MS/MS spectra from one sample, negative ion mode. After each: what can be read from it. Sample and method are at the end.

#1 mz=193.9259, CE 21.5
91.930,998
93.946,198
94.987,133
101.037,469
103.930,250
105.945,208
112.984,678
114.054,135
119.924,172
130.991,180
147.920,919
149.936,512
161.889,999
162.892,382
Reads as inorganic or metal-containing ion. Confidence 0.80. The spectrum may be mixed. It comes off at 34.7 min.

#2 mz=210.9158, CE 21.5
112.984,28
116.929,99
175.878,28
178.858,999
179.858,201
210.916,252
Reads as inorganic or metal-containing ion. Confidence 0.80. The spectrum may be mixed. It comes off at 34.7 min.

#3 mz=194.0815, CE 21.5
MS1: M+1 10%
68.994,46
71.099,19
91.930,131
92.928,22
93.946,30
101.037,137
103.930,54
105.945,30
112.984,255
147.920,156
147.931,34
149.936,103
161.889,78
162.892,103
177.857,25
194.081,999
Reads as inorganic or metal-containing ion. A better scan would help confirm this. Confidence 0.78. It comes off at 34.7 min.

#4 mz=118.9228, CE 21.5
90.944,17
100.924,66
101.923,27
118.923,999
Reads as inorganic or metal-containing ion. A better scan would help confirm this. Confidence 0.78. The spectrum may be mixed. It comes off at 34.7 min.

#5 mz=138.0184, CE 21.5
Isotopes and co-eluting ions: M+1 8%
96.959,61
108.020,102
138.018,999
Reads as inorganic or metal-containing ion. A better scan would help confirm this. Confidence 0.78. It comes off at 34.7 min.

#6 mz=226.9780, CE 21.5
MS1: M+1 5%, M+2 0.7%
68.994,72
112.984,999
Reads as inorganic or metal-containing ion. A better scan would help confirm this. Confidence 0.78. It comes off at 34.7 min.

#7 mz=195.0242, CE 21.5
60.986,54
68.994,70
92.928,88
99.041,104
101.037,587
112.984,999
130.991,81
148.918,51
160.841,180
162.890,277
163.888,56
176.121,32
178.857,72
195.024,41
Reads as inorganic or metal-containing ion. Confidence 0.80. The spectrum may be mixed. It comes off at 34.7 min.

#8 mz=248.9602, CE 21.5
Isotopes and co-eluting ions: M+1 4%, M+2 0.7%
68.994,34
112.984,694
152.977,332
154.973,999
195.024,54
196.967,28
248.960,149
Reads as inorganic or metal-containing ion. Confidence 0.80. It comes off at 34.7 min.

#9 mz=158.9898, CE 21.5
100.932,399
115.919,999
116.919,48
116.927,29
Reads as inorganic or metal-containing ion. Confidence 0.80. The spectrum may be mixed. It comes off at 34.7 min.

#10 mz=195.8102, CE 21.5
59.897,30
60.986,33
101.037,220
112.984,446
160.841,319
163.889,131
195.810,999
Reads as inorganic or metal-containing ion. Confidence 0.80. It comes off at 34.7 min.

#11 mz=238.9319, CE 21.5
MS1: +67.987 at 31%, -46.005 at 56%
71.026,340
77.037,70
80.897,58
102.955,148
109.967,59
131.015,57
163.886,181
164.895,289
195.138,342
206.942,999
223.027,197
Reads as inorganic or metal-containing ion. Confidence 0.80. It comes off at 34.7 min.

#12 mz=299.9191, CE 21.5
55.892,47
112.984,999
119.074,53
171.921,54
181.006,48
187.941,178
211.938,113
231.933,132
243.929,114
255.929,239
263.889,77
Reads as inorganic or metal-containing ion. Confidence 0.80. The spectrum may be mixed. It comes off at 34.7 min.

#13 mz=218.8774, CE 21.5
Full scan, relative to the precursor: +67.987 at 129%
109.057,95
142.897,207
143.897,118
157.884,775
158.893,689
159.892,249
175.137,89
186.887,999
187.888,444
Reads as inorganic or metal-containing ion. Confidence 0.80. It comes off at 34.7 min.

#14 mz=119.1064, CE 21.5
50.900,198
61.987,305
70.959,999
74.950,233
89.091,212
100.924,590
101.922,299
Reads as inorganic or metal-containing ion. A better scan would help confirm this. Confidence 0.78. The spectrum may be mixed. It comes off at 34.7 min.

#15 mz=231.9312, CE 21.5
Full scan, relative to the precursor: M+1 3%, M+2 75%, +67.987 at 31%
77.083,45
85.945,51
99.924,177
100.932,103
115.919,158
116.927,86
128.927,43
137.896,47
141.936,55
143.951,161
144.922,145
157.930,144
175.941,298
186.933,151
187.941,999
Reads as inorganic or metal-containing ion. Confidence 0.80. It comes off at 34.7 min.

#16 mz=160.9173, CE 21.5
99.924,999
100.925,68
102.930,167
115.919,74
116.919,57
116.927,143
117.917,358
Reads as inorganic or metal-containing ion. Confidence 0.80. The spectrum may be mixed. It comes off at 34.7 min.

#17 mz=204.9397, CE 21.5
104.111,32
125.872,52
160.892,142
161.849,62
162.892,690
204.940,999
Reads as inorganic or metal-containing ion. Confidence 0.80. It comes off at 34.7 min.

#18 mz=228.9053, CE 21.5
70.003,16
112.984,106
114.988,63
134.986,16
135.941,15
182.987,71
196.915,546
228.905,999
Reads as inorganic or metal-containing ion. Confidence 0.80. It comes off at 34.7 min.

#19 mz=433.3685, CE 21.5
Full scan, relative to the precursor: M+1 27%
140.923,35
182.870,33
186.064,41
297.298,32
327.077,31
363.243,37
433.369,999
Tentative composition C28H49O3-. A better scan would help confirm this. It comes off at 34.7 min.

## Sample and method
Sample origin: Solanum lycopersicum
MS platform: Thermo Q Exactive Plus Orbitrap
Preparation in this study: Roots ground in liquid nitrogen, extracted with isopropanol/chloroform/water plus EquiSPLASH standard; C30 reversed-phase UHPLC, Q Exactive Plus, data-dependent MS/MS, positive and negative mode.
Sample metadata: material: roots; method: C30 reversed phase, negative mode; extract: isopropanol/chloroform/methanol lipid extraction; treatment: control (no waterlogging); strain: Moneymaker
Project: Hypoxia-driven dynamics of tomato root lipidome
